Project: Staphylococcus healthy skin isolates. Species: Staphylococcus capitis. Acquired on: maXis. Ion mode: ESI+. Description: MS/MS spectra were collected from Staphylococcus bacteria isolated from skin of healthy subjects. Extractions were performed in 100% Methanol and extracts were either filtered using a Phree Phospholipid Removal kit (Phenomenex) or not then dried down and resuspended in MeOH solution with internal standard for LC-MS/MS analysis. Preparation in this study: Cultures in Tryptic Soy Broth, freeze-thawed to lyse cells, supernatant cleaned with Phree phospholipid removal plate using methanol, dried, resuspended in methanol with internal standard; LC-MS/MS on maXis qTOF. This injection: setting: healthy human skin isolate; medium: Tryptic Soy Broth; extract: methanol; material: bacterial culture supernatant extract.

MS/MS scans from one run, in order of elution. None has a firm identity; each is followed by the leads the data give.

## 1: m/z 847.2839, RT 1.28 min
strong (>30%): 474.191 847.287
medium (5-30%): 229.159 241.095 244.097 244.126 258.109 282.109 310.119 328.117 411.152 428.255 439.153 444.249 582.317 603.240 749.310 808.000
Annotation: Losses from the precursor: H3PO4 to 749.310.

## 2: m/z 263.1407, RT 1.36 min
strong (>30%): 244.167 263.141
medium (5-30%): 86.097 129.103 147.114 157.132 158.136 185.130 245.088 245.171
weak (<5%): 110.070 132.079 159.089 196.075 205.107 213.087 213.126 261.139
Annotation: Low-mass fragments fit 86.097 C5H12N+.

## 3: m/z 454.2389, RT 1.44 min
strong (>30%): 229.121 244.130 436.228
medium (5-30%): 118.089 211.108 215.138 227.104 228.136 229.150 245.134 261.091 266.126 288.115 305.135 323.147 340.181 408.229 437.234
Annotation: Losses from the precursor: H2O to 436.228. Candidate ion formulas, none certain: C18H36N3O10+ (score 0.47, explains 93%).
